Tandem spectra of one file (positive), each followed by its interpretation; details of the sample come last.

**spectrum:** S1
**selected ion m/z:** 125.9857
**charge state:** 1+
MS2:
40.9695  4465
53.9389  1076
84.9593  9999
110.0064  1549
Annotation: Reads as inorganic or metal-containing ion. A better scan would help confirm this. Confidence 0.76. RT = 4.7 min

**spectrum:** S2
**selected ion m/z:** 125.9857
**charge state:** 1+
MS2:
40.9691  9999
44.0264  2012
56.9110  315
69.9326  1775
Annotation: Reads as inorganic or metal-containing ion. A better scan would help confirm this. Confidence 0.77. RT = 4.7 min

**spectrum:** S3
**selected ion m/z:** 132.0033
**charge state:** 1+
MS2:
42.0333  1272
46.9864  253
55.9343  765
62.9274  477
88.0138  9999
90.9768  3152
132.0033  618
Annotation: Reads as salt cluster ion (C3H4NO2Na2+). A better scan would help confirm this. Confidence 0.95. RT = 4.7 min

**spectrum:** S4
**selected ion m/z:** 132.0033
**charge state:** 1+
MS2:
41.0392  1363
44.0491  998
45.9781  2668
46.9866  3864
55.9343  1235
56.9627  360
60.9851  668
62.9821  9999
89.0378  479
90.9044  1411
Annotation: Reads as inorganic or metal-containing ion. Confidence 0.80. RT = 4.7 min

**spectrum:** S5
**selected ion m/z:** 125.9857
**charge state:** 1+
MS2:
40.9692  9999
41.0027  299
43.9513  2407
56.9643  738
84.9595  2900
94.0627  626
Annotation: Reads as inorganic or metal-containing ion. Confidence 0.80. RT = 4.7 min

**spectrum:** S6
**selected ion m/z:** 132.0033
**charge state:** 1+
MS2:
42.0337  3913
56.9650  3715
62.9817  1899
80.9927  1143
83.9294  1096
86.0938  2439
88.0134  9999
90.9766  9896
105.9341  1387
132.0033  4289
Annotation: Reads as salt cluster ion (C3H4NO2Na2+). A better scan would help confirm this. Confidence 0.95. RT = 4.7 min

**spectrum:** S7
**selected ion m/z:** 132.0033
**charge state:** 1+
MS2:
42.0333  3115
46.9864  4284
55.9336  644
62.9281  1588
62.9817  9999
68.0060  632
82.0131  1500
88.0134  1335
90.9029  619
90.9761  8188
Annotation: Reads as inorganic or metal-containing ion. Confidence 0.80. RT = 4.7 min

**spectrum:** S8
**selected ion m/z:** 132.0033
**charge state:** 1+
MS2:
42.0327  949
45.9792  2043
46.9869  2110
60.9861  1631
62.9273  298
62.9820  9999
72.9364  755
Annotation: Reads as inorganic or metal-containing ion. Confidence 0.80. RT = 4.7 min

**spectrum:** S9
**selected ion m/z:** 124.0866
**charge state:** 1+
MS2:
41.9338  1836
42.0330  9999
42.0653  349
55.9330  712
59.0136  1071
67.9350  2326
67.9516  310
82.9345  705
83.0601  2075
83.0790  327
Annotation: Likely formula C6H9N3 ([M+H]+, ion C6H10N3+). A better scan would help confirm this. Confidence 0.82. RT = 4.8 min.
Peak formulas, by exact mass: m/z 42.0330 C2H4N+ (loss of C4H6N2); m/z 83.0601 C4H7N2+ (loss of C2H3N)
Structure candidates for C6H9N3 [M+H]+, most likely first: 2,4,6-trimethyl-1,3,5-triazine, Cc1nc(C)nc(C)n1, p=0.31; 2,5-dimethylpyrimidin-4-amine, Cc1ncc(C)c(N)n1, p=0.06; 3,3'-Iminobispropanenitrile, N#CCCNCCC#N, p=0.06; something else, p=0.57

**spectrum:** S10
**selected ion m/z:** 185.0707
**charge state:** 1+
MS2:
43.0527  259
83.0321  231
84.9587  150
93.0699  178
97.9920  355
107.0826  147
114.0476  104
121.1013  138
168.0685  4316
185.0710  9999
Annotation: Likely formula C11H8N2O ([M+H]+, ion C11H9N2O+). A better scan would help confirm this. Confidence 0.92. RT = 4.8 min.
Peak formulas, by exact mass: m/z 168.0685 C11H8N2+•; m/z 185.0710 C11H9N2O+ precursor
Structure candidates, most likely first: [O-][n+]1ccc2c(c1)[nH]c1ccccc12 as [M+H]+ (in silico), p=0.06; 1-hydroxy-9H-pyrido[2,3-b]indol-1-ium, O[n+]1cccc2c3ccccc3[nH]c21 as [M+H]+, p=0.06; something else, p=0.88

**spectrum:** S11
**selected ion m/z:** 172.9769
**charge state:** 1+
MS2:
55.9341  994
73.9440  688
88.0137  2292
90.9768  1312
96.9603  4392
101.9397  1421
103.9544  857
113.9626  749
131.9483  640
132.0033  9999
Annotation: Reads as inorganic or metal-containing ion. Confidence 0.80. RT = 4.8 min

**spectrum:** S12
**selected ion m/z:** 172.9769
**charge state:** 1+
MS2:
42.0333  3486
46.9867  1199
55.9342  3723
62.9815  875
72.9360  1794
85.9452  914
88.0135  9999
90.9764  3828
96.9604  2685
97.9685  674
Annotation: Reads as inorganic or metal-containing ion. Confidence 0.80. RT = 4.8 min

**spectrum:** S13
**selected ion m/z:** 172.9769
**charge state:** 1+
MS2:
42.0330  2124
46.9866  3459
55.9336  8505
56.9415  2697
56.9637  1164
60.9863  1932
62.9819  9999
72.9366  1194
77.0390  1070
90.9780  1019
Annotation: Reads as inorganic or metal-containing ion. Confidence 0.80. RT = 4.8 min

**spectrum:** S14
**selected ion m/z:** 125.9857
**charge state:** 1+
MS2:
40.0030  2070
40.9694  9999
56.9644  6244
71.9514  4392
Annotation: Reads as inorganic or metal-containing ion. A better scan would help confirm this. Confidence 0.78. RT = 4.8 min

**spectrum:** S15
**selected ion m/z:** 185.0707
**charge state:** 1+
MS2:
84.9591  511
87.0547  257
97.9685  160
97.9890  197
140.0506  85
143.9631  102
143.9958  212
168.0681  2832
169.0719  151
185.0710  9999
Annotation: Likely formula C11H8N2O ([M+H]+, ion C11H9N2O+). A better scan would help confirm this. Confidence 0.92. RT = 4.8 min.
Peak formulas, by exact mass: m/z 168.0681 C11H8N2+•; m/z 185.0710 C11H9N2O+ precursor
Structure candidates, most likely first: [O-][n+]1ccc2c(c1)[nH]c1ccccc12 as [M+H]+ (in silico), p=0.06; 1-hydroxy-9H-pyrido[2,3-b]indol-1-ium, O[n+]1cccc2c3ccccc3[nH]c21 as [M+H]+, p=0.06; something else, p=0.88

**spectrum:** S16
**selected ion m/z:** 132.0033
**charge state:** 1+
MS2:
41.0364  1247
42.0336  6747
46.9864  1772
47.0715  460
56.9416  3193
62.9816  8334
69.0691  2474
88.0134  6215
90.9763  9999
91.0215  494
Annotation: Reads as salt cluster ion (C3H4NO2Na2+). A better scan would help confirm this. Confidence 0.95. RT = 4.8 min

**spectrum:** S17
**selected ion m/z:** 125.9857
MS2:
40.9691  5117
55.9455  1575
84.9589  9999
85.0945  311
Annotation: Reads as inorganic or metal-containing ion. Confidence 0.80. RT = 4.8 min

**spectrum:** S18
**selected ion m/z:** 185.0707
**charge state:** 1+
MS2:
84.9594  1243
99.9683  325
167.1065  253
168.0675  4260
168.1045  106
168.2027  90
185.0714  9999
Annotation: Likely formula C11H8N2O ([M+H]+, ion C11H9N2O+). A better scan would help confirm this. Confidence 0.92. RT = 4.8 min.
Peak formulas, by exact mass: m/z 168.0675 C11H8N2+•; m/z 185.0714 C11H9N2O+ precursor
Structure candidates, most likely first: [O-][n+]1ccc2c(c1)[nH]c1ccccc12 as [M+H]+ (in silico), p=0.06; 1-hydroxy-9H-pyrido[2,3-b]indol-1-ium, O[n+]1cccc2c3ccccc3[nH]c21 as [M+H]+, p=0.06; something else, p=0.88

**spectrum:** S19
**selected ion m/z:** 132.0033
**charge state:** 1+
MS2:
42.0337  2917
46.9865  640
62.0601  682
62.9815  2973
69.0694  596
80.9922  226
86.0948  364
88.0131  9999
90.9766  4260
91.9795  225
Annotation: Reads as salt cluster ion (C3H4NO2Na2+). A better scan would help confirm this. Confidence 0.95. RT = 4.8 min

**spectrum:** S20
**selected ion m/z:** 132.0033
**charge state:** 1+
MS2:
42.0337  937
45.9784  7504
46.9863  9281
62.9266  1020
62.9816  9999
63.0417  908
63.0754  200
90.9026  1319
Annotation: Reads as inorganic or metal-containing ion. Confidence 0.80. RT = 4.8 min

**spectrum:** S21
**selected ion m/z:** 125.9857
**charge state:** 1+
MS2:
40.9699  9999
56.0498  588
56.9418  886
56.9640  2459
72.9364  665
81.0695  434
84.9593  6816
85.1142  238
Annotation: Reads as inorganic or metal-containing ion. Confidence 0.80. RT = 4.8 min

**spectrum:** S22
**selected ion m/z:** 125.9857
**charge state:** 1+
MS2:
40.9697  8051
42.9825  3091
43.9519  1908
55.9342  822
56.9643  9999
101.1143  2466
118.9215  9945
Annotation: Reads as inorganic or metal-containing ion. A better scan would help confirm this. Confidence 0.71. RT = 4.8 min

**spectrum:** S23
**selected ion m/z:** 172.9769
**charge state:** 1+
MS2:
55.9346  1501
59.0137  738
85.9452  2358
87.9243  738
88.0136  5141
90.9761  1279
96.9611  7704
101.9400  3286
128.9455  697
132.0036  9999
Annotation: Reads as inorganic or metal-containing ion. Confidence 0.80. RT = 4.8 min

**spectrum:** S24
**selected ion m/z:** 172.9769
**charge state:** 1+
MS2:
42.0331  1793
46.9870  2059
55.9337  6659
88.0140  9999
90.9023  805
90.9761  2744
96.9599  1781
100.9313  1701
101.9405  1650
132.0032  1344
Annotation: Reads as inorganic or metal-containing ion. Confidence 0.80. RT = 4.8 min

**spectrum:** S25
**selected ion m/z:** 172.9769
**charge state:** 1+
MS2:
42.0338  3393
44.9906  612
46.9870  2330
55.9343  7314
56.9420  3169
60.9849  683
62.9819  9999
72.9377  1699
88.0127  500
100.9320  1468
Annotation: Reads as inorganic or metal-containing ion. Confidence 0.80. RT = 4.8 min

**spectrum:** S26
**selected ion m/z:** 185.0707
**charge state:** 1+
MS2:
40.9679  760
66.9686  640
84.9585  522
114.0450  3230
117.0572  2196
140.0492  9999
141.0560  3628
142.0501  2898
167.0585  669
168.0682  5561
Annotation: Likely formula C11H8N2O ([M+H]+, ion C11H9N2O+). A better scan would help confirm this. Confidence 0.88. RT = 4.8 min.
Peak formulas, by exact mass: m/z 117.0572 C8H7N+•; m/z 140.0492 C10H6N+ (loss of CH3NO); m/z 141.0560 C10H7N+•; m/z 168.0682 C11H8N2+•

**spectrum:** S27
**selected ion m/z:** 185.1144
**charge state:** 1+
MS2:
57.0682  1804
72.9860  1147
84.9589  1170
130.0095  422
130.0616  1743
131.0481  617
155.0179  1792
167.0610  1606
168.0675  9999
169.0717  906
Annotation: Reads as inorganic or metal-containing ion. A better scan would help confirm this. Confidence 0.78. RT = 4.9 min

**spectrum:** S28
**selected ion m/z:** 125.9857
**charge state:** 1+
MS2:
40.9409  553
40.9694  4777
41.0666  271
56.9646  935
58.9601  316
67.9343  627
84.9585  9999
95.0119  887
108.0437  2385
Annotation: Reads as inorganic or metal-containing ion. Confidence 0.80. RT = 4.9 min

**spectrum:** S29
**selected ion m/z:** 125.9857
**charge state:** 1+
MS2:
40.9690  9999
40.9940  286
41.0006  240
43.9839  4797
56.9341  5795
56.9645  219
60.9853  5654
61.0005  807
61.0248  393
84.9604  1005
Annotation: Reads as inorganic or metal-containing ion. A better scan would help confirm this. Confidence 0.68. RT = 4.9 min

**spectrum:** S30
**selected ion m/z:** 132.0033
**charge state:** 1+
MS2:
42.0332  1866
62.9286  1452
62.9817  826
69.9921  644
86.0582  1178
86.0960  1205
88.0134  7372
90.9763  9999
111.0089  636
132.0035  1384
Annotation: Reads as salt cluster ion (C3H4NO2Na2+). A better scan would help confirm this. Confidence 0.95. RT = 4.9 min

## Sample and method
Organism or sample type: Aspergillus section Flavi
Acquired on: Agilent Quadrupole Time-of-Flight LC/MS
Preparation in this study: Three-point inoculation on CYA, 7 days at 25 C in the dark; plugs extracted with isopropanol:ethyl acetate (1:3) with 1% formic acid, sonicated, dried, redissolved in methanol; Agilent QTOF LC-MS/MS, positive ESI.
Medium: Czapek yeast agar (CYA)
Material: agar culture plugs
Extract: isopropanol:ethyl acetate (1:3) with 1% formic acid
Time: 7 days
Title: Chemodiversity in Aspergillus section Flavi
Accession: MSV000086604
